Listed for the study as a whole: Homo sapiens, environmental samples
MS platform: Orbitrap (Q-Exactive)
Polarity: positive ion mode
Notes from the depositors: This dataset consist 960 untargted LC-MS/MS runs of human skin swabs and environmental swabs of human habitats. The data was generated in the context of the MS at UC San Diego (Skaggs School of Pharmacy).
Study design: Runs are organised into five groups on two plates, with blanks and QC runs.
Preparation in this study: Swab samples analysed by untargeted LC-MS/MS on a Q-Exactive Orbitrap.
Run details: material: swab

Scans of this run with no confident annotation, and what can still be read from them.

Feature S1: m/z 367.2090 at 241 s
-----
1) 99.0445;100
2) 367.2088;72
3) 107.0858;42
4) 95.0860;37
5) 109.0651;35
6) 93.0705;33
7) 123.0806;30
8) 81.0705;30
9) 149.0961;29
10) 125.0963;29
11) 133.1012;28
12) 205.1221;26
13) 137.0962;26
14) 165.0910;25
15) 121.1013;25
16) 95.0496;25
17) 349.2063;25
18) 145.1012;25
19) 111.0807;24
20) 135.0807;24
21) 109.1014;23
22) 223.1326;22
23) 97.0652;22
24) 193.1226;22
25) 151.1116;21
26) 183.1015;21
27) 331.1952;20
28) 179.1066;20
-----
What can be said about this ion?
By mass alone: 151.1116 C10H15O+, 149.0961 C10H13O+, 145.1012 C11H13+, 137.0962 C9H13O+, 133.1012 C10H13+, 121.1013 C9H13+, 111.0807 C7H11O+, 109.1014 C8H13+, 109.0651 C7H9O+, 107.0858 C8H11+, 99.0445 C5H7O2+, 97.0652 C6H9O+, 95.0860 C7H11+, 95.0496 C6H7O+, 93.0705 C7H9+, 81.0705 C6H9+.

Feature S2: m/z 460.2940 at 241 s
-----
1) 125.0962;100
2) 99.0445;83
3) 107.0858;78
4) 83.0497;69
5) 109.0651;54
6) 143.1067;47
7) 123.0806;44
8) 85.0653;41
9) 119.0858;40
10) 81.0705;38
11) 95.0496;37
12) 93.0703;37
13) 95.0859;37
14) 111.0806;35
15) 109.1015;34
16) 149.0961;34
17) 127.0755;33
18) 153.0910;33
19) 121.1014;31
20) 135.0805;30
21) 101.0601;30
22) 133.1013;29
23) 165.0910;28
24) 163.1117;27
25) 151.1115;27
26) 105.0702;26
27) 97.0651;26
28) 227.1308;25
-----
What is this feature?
By mass alone: 163.1117 C11H15O+, 149.0961 C10H13O+, 143.1067 C8H15O2+, 133.1013 C10H13+, 127.0755 C7H11O2+, 121.1014 C9H13+, 119.0858 C9H11+, 111.0806 C7H11O+, 109.1015 C8H13+, 109.0651 C7H9O+, 107.0858 C8H11+, 105.0702 C8H9+, 101.0601 C5H9O2+, 99.0445 C5H7O2+, 97.0651 C6H9O+, 95.0859 C7H11+, 95.0496 C6H7O+, 93.0703 C7H9+, 85.0653 C5H9O+, 83.0497 C5H7O+, 81.0705 C6H9+.

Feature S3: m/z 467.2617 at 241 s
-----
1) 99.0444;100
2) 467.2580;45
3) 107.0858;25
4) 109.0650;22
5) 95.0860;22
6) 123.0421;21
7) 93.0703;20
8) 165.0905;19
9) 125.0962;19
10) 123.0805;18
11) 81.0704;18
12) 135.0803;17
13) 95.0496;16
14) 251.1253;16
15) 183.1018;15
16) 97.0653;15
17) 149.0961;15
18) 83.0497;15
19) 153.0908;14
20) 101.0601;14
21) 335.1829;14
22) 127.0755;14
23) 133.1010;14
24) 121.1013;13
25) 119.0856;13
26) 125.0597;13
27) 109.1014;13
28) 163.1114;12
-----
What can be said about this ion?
Best ion formula, uncertain: C23H40NaO8+. Another ion of the same compound would help confirm this.
Fragment ions: 81.0704 C6H9+; 83.0497 C5H7O+; 93.0703 C7H9+; 95.0496 C6H7O+; 95.0860 C7H11+; 97.0653 C6H9O+; 99.0444 C5H7O2+; 101.0601 C5H9O2+; 107.0858 C8H11+; 109.0650 C7H9O+; 109.1014 C8H13+; 119.0856 C9H11+; 121.1013 C9H13+; 123.0421 C5H8NaO2+; 125.0597 C7H9O2+; 127.0755 C7H11O2+; 133.1010 C10H13+; 149.0961 C10H13O+; 153.0908 C9H13O2+; 163.1114 C11H15O+; 165.0905 C10H13O2+; 183.1018 C10H15O3+; 251.1253 C12H20NaO4+; 335.1829 C17H28NaO5+; 467.2580 C23H40NaO8+ (precursor)

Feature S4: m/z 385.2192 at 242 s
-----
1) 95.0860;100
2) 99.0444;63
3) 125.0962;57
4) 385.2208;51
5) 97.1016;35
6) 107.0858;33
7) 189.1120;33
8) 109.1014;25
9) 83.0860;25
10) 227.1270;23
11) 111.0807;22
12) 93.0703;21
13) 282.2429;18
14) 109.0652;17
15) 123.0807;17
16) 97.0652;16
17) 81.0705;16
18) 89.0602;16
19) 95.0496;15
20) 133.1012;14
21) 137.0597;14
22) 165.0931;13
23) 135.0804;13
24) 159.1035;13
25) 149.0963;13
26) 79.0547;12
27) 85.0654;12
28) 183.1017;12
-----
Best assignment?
Ranked ion formulas (unconfirmed): C18H34NaO7+ 0.15. By mass alone: 149.0963 C10H13O+, 133.1012 C10H13+, 111.0807 C7H11O+, 109.1014 C8H13+, 109.0652 C7H9O+, 107.0858 C8H11+, 99.0444 C5H7O2+, 97.1016 C7H13+, 97.0652 C6H9O+, 95.0860 C7H11+, 95.0496 C6H7O+, 93.0703 C7H9+, 89.0602 C4H9O2+, 85.0654 C5H9O+, 83.0860 C6H11+, 81.0705 C6H9+, 79.0547 C6H7+. Commonly read as 89.0602 (polyethylene glycol unit), though other structures fit.

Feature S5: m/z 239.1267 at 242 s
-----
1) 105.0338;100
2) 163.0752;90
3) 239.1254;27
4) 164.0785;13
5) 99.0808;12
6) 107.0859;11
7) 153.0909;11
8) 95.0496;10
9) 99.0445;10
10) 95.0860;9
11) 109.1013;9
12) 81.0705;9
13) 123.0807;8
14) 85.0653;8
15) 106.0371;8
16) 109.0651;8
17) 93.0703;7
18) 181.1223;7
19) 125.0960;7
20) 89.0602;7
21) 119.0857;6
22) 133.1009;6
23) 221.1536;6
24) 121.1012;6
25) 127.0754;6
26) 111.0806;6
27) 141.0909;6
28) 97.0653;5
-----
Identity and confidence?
Best ion formula, uncertain: C13H19O4+. Class: Benzene and substituted derivatives.
Fragment ions: 81.0705 C6H9+; 85.0653 C5H9O+; 89.0602 C4H9O2+; 93.0703 C7H9+; 95.0496 C6H7O+; 95.0860 C7H11+; 97.0653 C6H9O+; 99.0445 C5H7O2+; 99.0808 C6H11O+; 105.0338 C7H5O+; 107.0859 C8H11+; 109.0651 C7H9O+; 109.1013 C8H13+; 111.0806 C7H11O+; 119.0857 C9H11+; 121.1012 C9H13+; 127.0754 C7H11O2+; 133.1009 C10H13+; 141.0909 C8H13O2+ (C5H6O2 lost); 153.0909 C9H13O2+ (C4H6O2 lost); 163.0752 C10H11O2+ (C3H8O2 lost); 181.1223 C11H17O2+ (C2H2O2 lost); 239.1254 C13H19O4+ (precursor)

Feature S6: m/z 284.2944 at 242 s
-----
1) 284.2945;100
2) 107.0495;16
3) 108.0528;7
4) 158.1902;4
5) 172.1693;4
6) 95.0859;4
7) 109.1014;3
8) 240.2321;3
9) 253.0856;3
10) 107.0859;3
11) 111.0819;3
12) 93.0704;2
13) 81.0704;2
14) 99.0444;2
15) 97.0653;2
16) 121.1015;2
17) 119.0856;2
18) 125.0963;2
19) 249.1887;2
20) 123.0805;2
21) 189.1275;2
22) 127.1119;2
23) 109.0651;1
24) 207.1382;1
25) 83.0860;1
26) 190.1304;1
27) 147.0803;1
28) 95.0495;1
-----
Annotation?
C18H38NO+; most likely C18H38NO as [M]+. No structure assigned.

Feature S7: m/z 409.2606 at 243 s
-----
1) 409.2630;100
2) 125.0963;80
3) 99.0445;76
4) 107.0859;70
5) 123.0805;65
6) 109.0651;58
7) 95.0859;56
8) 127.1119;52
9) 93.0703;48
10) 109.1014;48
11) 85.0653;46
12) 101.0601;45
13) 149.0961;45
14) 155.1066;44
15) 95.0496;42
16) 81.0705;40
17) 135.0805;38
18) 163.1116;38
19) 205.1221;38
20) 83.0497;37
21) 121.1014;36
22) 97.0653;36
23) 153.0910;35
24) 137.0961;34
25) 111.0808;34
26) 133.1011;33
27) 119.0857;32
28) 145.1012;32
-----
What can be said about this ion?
Ranked ion formulas (unconfirmed): C20H41O6S+ 0.27. By mass alone: 155.1066 C9H15O2+, 149.0961 C10H13O+, 145.1012 C11H13+, 137.0961 C9H13O+, 133.1011 C10H13+, 127.1119 C8H15O+, 121.1014 C9H13+, 119.0857 C9H11+, 111.0808 C7H11O+, 109.1014 C8H13+, 109.0651 C7H9O+, 107.0859 C8H11+, 101.0601 C5H9O2+, 99.0445 C5H7O2+, 97.0653 C6H9O+, 95.0859 C7H11+, 95.0496 C6H7O+, 93.0703 C7H9+, 85.0653 C5H9O+, 83.0497 C5H7O+, 81.0705 C6H9+.

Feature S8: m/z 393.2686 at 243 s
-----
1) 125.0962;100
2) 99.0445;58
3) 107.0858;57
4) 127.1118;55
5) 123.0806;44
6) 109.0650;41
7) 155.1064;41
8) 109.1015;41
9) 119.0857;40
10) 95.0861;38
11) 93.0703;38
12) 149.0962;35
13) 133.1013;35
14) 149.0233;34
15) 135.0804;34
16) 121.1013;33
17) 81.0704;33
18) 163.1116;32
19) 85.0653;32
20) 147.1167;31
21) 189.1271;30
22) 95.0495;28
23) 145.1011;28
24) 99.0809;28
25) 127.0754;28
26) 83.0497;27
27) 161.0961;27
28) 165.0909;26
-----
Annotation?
By mass alone: 149.0962 C10H13O+, 147.1167 C11H15+, 145.1011 C11H13+, 133.1013 C10H13+, 127.1118 C8H15O+, 127.0754 C7H11O2+, 121.1013 C9H13+, 119.0857 C9H11+, 109.1015 C8H13+, 109.0650 C7H9O+, 107.0858 C8H11+, 99.0809 C6H11O+, 99.0445 C5H7O2+, 95.0861 C7H11+, 95.0495 C6H7O+, 93.0703 C7H9+, 85.0653 C5H9O+, 83.0497 C5H7O+, 81.0704 C6H9+.

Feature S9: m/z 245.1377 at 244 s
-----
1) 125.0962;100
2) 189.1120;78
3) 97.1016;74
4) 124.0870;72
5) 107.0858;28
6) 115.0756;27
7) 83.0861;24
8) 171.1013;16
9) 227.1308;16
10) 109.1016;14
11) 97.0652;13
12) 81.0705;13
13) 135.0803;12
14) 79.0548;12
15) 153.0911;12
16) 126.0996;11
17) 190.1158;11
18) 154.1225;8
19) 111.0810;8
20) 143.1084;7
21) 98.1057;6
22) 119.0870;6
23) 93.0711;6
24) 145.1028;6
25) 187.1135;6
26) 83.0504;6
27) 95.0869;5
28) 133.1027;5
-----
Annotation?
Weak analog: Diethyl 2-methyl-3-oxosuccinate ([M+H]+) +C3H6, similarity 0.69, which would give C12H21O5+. Ranked ion formulas (unconfirmed): C12H21O5+ 0.89. The first would be C12H20O5 as [M+H]+. Under C12H21O5+: assigned ions: 189.1120 C9H17O4+, 171.1013 C9H15O3+, 153.0911 C9H13O2+, 115.0756 C6H11O2+, 111.0810 C7H11O+, 109.1016 C8H13+, 107.0858 C8H11+, 97.1016 C7H13+, 97.0652 C6H9O+, 83.0861 C6H11+, 81.0705 C6H9+, 79.0548 C6H7+. Neutral losses: C6H10O5 to 83.0861.

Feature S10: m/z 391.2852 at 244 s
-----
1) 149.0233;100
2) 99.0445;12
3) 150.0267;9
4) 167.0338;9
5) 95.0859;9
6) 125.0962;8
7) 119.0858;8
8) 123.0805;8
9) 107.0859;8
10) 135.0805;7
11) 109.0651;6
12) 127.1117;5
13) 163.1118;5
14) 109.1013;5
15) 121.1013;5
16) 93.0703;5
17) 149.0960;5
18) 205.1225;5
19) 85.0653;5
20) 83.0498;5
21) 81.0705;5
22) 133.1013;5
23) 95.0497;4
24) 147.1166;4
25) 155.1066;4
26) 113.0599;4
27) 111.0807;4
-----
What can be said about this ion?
Best ion formula, uncertain: C24H39O4+. Class: Benzene and substituted derivatives.
Fragment ions: 81.0705 C6H9+; 83.0498 C5H7O+; 85.0653 C5H9O+; 93.0703 C7H9+; 95.0497 C6H7O+; 95.0859 C7H11+; 99.0445 C5H7O2+; 107.0859 C8H11+; 109.0651 C7H9O+; 109.1013 C8H13+; 111.0807 C7H11O+; 113.0599 C6H9O2+; 119.0858 C9H11+; 121.1013 C9H13+; 127.1117 C8H15O+; 133.1013 C10H13+; 147.1166 C11H15+; 149.0233 C8H5O3+; 149.0960 C10H13O+; 155.1066 C9H15O2+; 163.1118 C11H15O+; 167.0338 C8H7O4+; 205.1225 C13H17O2+

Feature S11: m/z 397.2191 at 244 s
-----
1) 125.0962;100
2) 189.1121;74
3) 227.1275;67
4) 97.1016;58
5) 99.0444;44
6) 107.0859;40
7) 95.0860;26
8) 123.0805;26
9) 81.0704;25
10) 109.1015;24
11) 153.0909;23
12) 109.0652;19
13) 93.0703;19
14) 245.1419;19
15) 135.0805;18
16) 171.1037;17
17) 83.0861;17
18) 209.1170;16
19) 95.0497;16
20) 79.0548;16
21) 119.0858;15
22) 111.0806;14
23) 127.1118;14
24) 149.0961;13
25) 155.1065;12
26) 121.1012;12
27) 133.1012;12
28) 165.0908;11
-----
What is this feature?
Ranked ion formulas (unconfirmed): C19H34NaO7+ 0.25. By mass alone: 155.1065 C9H15O2+, 149.0961 C10H13O+, 133.1012 C10H13+, 127.1118 C8H15O+, 121.1012 C9H13+, 119.0858 C9H11+, 111.0806 C7H11O+, 109.1015 C8H13+, 109.0652 C7H9O+, 107.0859 C8H11+, 99.0444 C5H7O2+, 97.1016 C7H13+, 95.0860 C7H11+, 95.0497 C6H7O+, 93.0703 C7H9+, 83.0861 C6H11+, 81.0704 C6H9+, 79.0548 C6H7+.

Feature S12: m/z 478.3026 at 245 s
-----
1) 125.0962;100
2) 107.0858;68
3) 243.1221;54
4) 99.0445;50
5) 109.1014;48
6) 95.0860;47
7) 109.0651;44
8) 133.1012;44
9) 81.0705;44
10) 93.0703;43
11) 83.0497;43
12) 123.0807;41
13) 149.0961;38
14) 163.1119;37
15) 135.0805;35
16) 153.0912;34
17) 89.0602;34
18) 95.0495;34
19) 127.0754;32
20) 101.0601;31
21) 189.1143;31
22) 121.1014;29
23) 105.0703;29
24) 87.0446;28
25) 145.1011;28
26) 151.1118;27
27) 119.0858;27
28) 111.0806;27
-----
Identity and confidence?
Best ion formula, uncertain: C23H44NO9+.
Fragment ions: 81.0705 C6H9+; 83.0497 C5H7O+; 87.0446 C4H7O2+; 89.0602 C4H9O2+; 93.0703 C7H9+; 95.0495 C6H7O+; 95.0860 C7H11+; 99.0445 C5H7O2+; 101.0601 C5H9O2+; 105.0703 C8H9+; 107.0858 C8H11+; 109.0651 C7H9O+; 109.1014 C8H13+; 111.0806 C7H11O+; 119.0858 C9H11+; 121.1014 C9H13+; 127.0754 C7H11O2+; 133.1012 C10H13+; 145.1011 C11H13+; 149.0961 C10H13O+; 151.1118 C10H15O+; 153.0912 C9H13O2+; 163.1119 C11H15O+; 189.1143 C12H15NO+•; 243.1221 C12H19O5+

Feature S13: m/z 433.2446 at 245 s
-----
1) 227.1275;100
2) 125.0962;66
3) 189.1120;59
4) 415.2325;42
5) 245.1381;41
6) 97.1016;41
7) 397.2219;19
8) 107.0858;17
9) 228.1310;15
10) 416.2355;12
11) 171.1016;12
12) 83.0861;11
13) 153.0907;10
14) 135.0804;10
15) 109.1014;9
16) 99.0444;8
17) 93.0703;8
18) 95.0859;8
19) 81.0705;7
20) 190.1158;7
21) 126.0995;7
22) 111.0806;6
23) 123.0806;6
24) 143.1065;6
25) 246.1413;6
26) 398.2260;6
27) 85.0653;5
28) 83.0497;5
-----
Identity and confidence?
Probably not a sample metabolite as such: magnesium adduct ion, MgC18H39N3O5S+.

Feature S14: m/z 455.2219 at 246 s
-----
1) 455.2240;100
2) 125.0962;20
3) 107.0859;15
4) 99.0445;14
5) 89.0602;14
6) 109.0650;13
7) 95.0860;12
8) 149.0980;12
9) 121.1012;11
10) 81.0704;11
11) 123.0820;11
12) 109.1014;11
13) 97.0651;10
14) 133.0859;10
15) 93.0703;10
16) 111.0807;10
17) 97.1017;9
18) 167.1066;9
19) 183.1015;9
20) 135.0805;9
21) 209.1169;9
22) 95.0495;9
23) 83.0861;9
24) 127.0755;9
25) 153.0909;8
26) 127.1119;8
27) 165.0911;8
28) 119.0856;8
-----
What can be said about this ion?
By mass alone: 133.0859 C6H13O3+, 127.1119 C8H15O+, 127.0755 C7H11O2+, 121.1012 C9H13+, 119.0856 C9H11+, 111.0807 C7H11O+, 109.1014 C8H13+, 109.0650 C7H9O+, 107.0859 C8H11+, 99.0445 C5H7O2+, 97.1017 C7H13+, 97.0651 C6H9O+, 95.0860 C7H11+, 95.0495 C6H7O+, 93.0703 C7H9+, 89.0602 C4H9O2+, 83.0861 C6H11+, 81.0704 C6H9+. Commonly read as 133.0859 (polyethylene glycol unit), 89.0602 (polyethylene glycol unit), though other structures fit.

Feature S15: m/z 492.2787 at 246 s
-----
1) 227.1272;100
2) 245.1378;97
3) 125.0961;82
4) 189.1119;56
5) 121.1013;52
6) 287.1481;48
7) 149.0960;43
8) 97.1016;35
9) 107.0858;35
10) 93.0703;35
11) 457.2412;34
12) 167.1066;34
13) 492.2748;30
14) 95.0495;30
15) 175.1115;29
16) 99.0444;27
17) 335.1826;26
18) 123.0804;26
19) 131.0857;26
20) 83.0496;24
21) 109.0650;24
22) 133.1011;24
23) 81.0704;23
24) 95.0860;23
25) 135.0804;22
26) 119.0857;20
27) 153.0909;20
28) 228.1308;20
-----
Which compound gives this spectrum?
Best ion formula, uncertain: C23H42NO10+. A better scan would help confirm this.
Fragment ions: 81.0704 C6H9+; 83.0496 C5H7O+; 93.0703 C7H9+; 95.0495 C6H7O+; 95.0860 C7H11+; 97.1016 C7H13+; 99.0444 C5H7O2+; 107.0858 C8H11+; 109.0650 C7H9O+; 119.0857 C9H11+; 121.1013 C9H13+; 131.0857 C10H11+; 133.1011 C10H13+; 149.0960 C10H13O+; 153.0909 C9H13O2+; 167.1066 C10H15O2+; 175.1115 C12H15O+; 189.1119 C9H17O4+; 227.1272 C12H19O4+; 245.1378 C12H21O5+; 287.1481 C14H23O6+; 492.2748 C23H42NO10+ (precursor)
